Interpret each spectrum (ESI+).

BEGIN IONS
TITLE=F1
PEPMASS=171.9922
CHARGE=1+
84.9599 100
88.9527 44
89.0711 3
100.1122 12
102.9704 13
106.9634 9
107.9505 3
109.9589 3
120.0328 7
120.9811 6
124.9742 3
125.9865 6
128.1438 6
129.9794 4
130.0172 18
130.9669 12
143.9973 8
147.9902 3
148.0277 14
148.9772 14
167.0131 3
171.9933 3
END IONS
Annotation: Likely inorganic or metal-containing ion. A better scan would help confirm this. Confidence 0.78. tR 0.5 min.

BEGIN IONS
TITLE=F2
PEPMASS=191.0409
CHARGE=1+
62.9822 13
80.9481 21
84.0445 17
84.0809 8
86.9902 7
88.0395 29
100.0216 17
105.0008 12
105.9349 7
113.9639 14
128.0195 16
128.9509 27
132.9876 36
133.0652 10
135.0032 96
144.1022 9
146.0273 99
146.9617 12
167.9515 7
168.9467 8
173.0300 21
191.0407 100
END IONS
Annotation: Mass differences fit H2O to 173.0300. Fragments with one fitting formula: 84.0445 C4H6NO+. Often a marker: 84.0445 (glutamate or glutamine fragment); isomers are possible. tR 0.8 min.

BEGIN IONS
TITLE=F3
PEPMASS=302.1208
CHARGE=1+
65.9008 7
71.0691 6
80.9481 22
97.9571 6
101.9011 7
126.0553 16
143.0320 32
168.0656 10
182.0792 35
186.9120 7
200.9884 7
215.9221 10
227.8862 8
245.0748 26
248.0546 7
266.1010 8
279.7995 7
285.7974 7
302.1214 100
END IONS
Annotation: Ion formula C11H21NNaO7+; adduct and structure open. Another ion of the same compound would help confirm this. tR 0.8 min.

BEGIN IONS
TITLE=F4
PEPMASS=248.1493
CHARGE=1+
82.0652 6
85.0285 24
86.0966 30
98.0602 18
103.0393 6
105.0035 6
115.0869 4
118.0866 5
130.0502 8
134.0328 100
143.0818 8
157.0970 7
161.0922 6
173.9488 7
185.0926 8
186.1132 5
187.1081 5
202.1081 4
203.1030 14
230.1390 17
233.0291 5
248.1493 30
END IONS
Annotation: Ion formula C11H22NO5+; adduct and structure open. A better scan would help confirm this. tR 0.9 min.

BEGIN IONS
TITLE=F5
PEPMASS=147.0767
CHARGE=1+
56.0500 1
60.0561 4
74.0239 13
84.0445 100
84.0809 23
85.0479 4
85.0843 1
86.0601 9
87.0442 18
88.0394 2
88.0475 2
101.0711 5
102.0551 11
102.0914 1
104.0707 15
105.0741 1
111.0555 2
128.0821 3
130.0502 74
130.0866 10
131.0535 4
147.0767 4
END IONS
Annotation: Likely Glutamine, NC(=O)CCC(N)C(=O)O (C5H10N2O3, [M+H]+). Likely class: Carboxylic acids and derivatives. Confidence 0.88. tR 0.7 min.
Chance of each structure for C5H10N2O3 [M+H]+: Glutamine, NC(=O)CCC(N)C(=O)O, p=88%; not listed, p=12%
Fragment ions: 147.0767 C5H11N2O3+ (precursor); 130.0502 C5H8NO3+ (loss of NH3); 104.0707 C4H10NO2+ (loss of HNCO); 102.0551 C4H8NO2+ (loss of CH3NO); 101.0711 C4H9N2O+ (loss of CH2O2); 87.0442 C4H7O2+ (loss of CH4N2O); 86.0601 C4H8NO+ (loss of CH3NO2); 84.0445 C4H6NO+ (loss of CH5NO2); 74.0239 C2H4NO2+ (loss of C3H7NO)

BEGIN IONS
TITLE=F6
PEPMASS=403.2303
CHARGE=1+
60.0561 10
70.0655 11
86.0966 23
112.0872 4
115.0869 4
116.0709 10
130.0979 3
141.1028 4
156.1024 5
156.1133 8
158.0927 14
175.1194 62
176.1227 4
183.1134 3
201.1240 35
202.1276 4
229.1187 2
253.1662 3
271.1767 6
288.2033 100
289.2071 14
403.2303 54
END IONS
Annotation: [M+H]+ of C16H30N6O6; a weak lead is aspartylleucylarginine, CC(C)CC(NC(=O)C(N)CC(=O)O)C(=O)NC(CCCN=C(N)N)C(=O)O or something close to it. Confidence 0.52. tR 1.0 min.
Chance of each structure for C16H30N6O6 [M+H]+: aspartylleucylarginine, CC(C)CC(NC(=O)C(N)CC(=O)O)C(=O)NC(CCCN=C(N)N)C(=O)O, p=29%; Asp-Ile-Arg, CCC(C)C(NC(=O)C(N)CC(=O)O)C(=O)NC(CCCN=C(N)N)C(=O)O, p=10%; not listed, p=61%
Fragment ions: 403.2303 C16H31N6O6+ (precursor); 288.2033 C12H26N5O3+; 271.1767 C12H23N4O3+; 201.1240 C9H17N2O3+; 175.1194 C6H15N4O2+; 158.0927 C6H12N3O2+; 156.1133 C7H14N3O+; 156.1024 C8H14NO2+; 141.1028 C7H13N2O+; 116.0709 C5H10NO2+; 115.0869 C5H11N2O+; 86.0966 C5H12N+; 70.0655 C4H8N+

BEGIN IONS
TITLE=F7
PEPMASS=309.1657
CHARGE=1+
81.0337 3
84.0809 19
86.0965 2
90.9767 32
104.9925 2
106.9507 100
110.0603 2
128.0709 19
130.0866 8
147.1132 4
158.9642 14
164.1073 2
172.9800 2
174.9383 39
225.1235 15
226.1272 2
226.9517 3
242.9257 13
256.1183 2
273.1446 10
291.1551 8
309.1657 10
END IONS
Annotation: Ion formula C12H25N2O7+; adduct and structure open. Some main peaks are unassigned, so the spectrum may be mixed. tR 0.6 min.

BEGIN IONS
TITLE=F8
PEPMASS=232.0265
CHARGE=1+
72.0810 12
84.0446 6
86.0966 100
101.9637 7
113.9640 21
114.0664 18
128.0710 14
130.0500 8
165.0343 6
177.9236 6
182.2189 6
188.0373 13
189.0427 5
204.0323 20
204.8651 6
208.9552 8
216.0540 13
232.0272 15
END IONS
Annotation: Mass differences fit CO to 204.0323, CO2 to 188.0373. Fragments with one fitting formula: 130.0500 C5H8NO3+, 128.0710 C6H10NO2+, 84.0446 C4H6NO+. tR 1.0 min.

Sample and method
Organism or sample type: Rattus norvegicus
Mass spectrometer: Q Exactive
Time: baseline
Sex: male
Study: Nicotine Feeding Response Metabolomics
